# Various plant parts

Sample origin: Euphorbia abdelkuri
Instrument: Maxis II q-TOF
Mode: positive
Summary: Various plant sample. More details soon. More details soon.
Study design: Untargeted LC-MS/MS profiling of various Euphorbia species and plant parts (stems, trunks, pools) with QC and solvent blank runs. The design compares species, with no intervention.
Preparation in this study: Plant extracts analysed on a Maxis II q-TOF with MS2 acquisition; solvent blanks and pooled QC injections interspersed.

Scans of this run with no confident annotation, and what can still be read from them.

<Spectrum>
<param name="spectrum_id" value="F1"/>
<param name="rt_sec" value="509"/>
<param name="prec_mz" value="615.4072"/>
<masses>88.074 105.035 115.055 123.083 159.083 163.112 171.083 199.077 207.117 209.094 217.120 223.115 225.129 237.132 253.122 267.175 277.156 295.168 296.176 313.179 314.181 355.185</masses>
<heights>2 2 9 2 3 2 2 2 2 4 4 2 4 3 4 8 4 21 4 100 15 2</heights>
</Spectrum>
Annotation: Tentative composition C35H55N2O7+. Another ion of the same compound would help confirm this.
Fragment ions: 115.055 C9H7+; 217.120 C14H17O2+; 225.129 C16H17O+; 267.175 C19H23O+

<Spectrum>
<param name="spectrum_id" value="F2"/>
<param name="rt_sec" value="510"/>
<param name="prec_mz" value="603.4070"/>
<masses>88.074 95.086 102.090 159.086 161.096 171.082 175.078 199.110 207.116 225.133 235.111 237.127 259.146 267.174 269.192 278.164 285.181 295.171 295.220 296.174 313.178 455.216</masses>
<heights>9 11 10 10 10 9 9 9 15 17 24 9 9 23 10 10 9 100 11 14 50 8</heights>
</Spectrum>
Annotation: Tentative composition C34H55N2O7+. Another ion of the same compound would help confirm this.
Fragment ions: 88.074 C4H10NO+; 95.086 C7H11+; 102.090 C5H12NO+; 161.096 C11H13O+; 171.082 C12H11O+; 199.110 C14H15O+; 207.116 C16H15+; 225.133 C9H21O6+; 235.111 C17H15O+; 237.127 C17H17O+; 267.174 C19H23O+; 269.192 C19H25O+; 285.181 C14H25N2O4+; 295.220 C13H31N2O5+

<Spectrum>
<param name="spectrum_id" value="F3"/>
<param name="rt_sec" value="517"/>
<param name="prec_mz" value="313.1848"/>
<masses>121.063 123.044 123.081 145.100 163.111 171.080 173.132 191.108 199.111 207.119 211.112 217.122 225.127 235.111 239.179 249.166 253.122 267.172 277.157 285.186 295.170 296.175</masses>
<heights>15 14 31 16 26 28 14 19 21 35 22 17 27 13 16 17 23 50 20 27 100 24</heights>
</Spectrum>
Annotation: Neutral losses: CH2O2 + H2O to 249.166.

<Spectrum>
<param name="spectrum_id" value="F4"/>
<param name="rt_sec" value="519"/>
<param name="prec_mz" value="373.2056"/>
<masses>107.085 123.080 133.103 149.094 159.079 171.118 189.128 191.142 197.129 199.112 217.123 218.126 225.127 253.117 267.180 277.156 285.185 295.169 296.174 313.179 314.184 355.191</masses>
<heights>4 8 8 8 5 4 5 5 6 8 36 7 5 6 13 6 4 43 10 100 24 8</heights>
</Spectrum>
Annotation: Likely formula C22H28O5 ([M+H]+, ion C22H29O5+).
Fragment ions: 107.085 C8H11+; 123.080 C8H11O+; 133.103 C10H13+; 149.094 C10H13O+; 159.079 C11H11O+; 171.118 C13H15+; 189.128 C13H17O+; 191.142 C13H19O+; 199.112 C14H15O+; 217.123 C14H17O2+; 225.127 C16H17O+; 277.156 C20H21O+ (C2H8O4 lost); 285.185 C19H25O2+ (C3H4O3 lost); 355.191 C22H27O4+ (H2O lost)

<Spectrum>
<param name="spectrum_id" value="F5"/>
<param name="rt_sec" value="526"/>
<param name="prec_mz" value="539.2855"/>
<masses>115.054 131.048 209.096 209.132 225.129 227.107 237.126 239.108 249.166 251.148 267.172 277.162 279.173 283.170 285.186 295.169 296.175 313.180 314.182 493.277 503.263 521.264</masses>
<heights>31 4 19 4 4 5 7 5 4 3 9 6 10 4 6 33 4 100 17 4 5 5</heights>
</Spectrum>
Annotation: Ranked ion formulas (unconfirmed): C29H39N4O6+ (97% of fragment height).

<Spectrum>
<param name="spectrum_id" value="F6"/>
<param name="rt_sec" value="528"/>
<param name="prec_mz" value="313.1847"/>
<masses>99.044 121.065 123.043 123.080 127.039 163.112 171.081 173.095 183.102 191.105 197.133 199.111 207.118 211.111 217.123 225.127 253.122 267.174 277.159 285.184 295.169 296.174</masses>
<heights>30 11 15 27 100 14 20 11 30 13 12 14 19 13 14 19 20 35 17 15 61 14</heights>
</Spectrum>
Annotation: Not annotated.

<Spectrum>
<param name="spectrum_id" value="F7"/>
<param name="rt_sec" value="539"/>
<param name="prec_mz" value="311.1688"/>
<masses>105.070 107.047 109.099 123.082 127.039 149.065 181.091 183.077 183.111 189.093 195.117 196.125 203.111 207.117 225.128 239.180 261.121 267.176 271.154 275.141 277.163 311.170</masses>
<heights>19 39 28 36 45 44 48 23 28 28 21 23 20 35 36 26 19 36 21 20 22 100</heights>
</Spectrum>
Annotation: Tentative composition C13H27O8+. Possibly formed in the source. Some main peaks are unassigned, so the spectrum may be mixed.

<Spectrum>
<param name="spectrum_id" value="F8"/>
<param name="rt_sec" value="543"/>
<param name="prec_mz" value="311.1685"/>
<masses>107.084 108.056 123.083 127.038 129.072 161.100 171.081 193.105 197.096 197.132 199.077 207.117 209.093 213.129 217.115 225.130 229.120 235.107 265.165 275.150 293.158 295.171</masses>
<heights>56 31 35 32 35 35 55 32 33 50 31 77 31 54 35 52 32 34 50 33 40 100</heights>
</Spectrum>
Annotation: Neutral losses: H2O to 293.158, CH2O2 to 265.165. Ranked ion formulas (unconfirmed): C17H27O3S+ (77% of fragment height).

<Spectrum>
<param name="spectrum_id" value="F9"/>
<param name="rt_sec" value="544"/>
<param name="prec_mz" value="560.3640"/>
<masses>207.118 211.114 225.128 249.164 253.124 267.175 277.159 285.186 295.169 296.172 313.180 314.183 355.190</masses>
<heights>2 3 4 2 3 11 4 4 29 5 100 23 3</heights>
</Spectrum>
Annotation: Ranked ion formulas (unconfirmed): C31H50N3O6+ (100% of fragment height).

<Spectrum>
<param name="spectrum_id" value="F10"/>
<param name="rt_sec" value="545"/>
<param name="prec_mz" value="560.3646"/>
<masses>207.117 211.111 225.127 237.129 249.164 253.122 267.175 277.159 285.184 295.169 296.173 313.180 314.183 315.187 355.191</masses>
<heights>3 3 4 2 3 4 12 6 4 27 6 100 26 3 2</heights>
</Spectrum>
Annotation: Tentative composition C32H50NO7+. Another ion of the same compound would help confirm this.
Fragment ions: 225.127 C16H17O+; 267.175 C19H23O+; 277.159 C20H21O+; 285.184 C19H25O2+

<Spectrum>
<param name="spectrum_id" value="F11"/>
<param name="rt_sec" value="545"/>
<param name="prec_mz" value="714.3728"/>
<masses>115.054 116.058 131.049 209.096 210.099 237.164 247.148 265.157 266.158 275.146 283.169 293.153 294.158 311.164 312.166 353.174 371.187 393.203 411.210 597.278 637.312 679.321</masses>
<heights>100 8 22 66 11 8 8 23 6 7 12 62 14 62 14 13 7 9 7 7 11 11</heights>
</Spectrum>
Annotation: Likely formula C42H48O9 ([M+NH4]+, ion C42H52NO9+).
Fragment ions: 115.054 C9H7+; 131.049 C9H7O+; 209.096 C15H13O+; 237.164 C18H21+; 247.148 C19H19+; 265.157 C19H21O+; 275.146 C13H23O6+; 283.169 C19H23O2+; 293.153 C20H21O2+; 311.164 C20H23O3+; 353.174 C22H25O4+; 371.187 C22H27O5+; 393.203 C25H29O4+; 597.278 C37H41O7+; 637.312 C40H45O7+ (C2H7NO2 lost); 679.321 C42H47O8+ (H2O + NH3 lost)

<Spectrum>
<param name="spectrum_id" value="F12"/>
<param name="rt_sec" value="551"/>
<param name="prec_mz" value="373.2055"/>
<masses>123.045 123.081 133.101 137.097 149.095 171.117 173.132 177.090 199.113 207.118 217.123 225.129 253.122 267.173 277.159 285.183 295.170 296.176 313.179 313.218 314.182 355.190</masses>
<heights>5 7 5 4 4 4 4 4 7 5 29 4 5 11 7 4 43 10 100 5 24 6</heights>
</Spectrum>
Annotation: Likely formula C22H28O5 ([M+H]+, ion C22H29O5+).
Fragment ions: 123.045 C7H7O2+; 123.081 C8H11O+; 133.101 C10H13+; 137.097 C9H13O+; 149.095 C10H13O+; 171.117 C13H15+; 177.090 C11H13O2+; 199.113 C14H15O+; 207.118 C16H15+; 217.123 C14H17O2+; 225.129 C16H17O+; 253.122 C17H17O2+; 267.173 C19H23O+; 277.159 C20H21O+ (C2H8O4 lost); 355.190 C22H27O4+ (H2O lost)

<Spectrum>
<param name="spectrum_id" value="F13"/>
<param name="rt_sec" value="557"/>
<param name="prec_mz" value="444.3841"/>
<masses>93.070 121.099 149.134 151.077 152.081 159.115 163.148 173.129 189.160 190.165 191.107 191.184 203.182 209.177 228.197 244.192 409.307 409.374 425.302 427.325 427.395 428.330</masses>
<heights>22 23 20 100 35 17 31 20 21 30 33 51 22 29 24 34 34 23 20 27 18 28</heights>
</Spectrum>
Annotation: Tentative composition C29H50NO2+. Another ion of the same compound would help confirm this. Some main peaks are unassigned, so the spectrum may be mixed.

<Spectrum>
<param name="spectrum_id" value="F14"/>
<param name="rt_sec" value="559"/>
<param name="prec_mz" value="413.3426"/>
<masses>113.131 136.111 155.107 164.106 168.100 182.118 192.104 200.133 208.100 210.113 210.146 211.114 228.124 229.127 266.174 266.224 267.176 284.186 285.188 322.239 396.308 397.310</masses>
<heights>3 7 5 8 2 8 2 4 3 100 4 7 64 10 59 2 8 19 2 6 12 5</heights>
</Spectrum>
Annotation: Likely formula C23H41NO4 ([M+NH4]+, ion C23H45N2O4+).
Fragment ions: 136.111 C9H14N+; 155.107 C9H15O2+; 164.106 C10H14NO+; 182.118 C10H16NO2+; 210.113 C11H16NO3+; 228.124 C11H18NO4+; 284.186 C15H26NO4+; 396.308 C23H42NO4+ (NH3 lost)

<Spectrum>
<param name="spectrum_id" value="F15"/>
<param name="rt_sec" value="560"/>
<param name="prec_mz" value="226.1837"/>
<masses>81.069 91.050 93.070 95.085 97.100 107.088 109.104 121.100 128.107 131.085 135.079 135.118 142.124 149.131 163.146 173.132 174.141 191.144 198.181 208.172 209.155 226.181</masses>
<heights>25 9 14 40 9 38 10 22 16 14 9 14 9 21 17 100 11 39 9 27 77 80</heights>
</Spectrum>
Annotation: Neutral losses: H2O to 208.172, C3H9NO2 to 135.118. Small ions: 135.118 C10H15+.

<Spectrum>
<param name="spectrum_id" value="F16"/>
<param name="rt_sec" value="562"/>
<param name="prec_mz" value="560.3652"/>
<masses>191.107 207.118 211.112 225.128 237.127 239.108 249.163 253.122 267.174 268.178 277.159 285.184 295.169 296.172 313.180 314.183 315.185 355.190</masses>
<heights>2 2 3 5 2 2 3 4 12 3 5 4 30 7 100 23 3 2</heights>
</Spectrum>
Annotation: Tentative composition C32H50NO7+.
Fragment ions: 225.128 C16H17O+; 253.122 C17H17O2+; 267.174 C19H23O+; 277.159 C20H21O+

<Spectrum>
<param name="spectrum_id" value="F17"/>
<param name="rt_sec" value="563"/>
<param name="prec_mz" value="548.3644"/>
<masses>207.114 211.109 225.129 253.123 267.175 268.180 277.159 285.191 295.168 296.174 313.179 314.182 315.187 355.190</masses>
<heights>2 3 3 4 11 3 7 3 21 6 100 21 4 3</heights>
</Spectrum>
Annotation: Ranked ion formulas (unconfirmed): C30H50N3O6+ (98% of fragment height).

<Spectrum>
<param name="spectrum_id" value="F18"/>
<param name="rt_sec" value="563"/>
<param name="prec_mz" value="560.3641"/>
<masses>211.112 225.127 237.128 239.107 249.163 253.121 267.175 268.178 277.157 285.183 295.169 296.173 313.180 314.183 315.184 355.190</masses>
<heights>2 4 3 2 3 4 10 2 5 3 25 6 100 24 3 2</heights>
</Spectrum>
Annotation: Ranked ion formulas (unconfirmed): C32H50NO7+ (100% of fragment height).

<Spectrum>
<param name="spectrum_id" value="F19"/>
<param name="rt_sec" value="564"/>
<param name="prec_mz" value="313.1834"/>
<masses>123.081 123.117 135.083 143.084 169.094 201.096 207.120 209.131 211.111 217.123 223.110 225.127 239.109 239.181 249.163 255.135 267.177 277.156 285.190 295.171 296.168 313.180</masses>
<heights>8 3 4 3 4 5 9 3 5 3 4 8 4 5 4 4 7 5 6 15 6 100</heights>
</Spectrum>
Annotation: Tentative composition C20H25O3+. A better scan would help confirm this.
Fragment ions: 123.081 C8H11O+; 123.117 C9H15+; 143.084 C11H11+; 209.131 C16H17+; 211.111 C15H15O+; 217.123 C14H17O2+ (C6H8O lost); 223.110 C16H15O+ (C4H10O2 lost); 225.127 C16H17O+ (C4H8O2 lost); 239.109 C16H15O2+ (C4H10O lost); 239.181 C18H23+ (C2H2O3 lost); 249.163 C19H21+ (CH2O2 + H2O lost); 255.135 C17H19O2+ (C3H6O lost); 277.156 C20H21O+ (2 H2O lost)

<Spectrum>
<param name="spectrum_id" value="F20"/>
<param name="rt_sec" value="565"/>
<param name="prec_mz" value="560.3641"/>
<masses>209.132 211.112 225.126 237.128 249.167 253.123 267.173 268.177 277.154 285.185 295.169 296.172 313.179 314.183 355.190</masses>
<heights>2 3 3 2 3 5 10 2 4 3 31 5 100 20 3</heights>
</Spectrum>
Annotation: Tentative composition C32H50NO7+.
Fragment ions: 253.123 C17H17O2+; 267.173 C19H23O+

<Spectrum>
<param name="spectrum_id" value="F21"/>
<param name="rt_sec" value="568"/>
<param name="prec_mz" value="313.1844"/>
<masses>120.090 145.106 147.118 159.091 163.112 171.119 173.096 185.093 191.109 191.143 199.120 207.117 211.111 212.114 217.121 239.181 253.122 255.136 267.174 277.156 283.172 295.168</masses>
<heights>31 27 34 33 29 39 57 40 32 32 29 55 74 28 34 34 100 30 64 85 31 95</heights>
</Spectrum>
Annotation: Neutral losses: CH2O to 283.172.

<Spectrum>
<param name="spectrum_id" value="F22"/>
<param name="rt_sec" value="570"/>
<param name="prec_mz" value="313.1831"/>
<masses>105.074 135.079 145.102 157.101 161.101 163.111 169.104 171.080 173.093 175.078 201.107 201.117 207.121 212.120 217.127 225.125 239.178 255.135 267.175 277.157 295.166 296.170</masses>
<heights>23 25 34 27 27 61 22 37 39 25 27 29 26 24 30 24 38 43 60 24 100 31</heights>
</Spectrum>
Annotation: Ion formula C20H25O3+; adduct and structure open. A better scan would help confirm this.
Fragment ions: 135.079 C9H11O+; 145.102 C11H13+; 157.101 C12H13+; 163.111 C11H15O+; 171.080 C12H11O+; 225.125 C16H17O+ (C4H8O2 lost); 239.178 C18H23+ (C2H2O3 lost); 255.135 C17H19O2+ (C3H6O lost); 267.175 C19H23O+ (CH2O2 lost); 277.157 C20H21O+ (2 H2O lost)
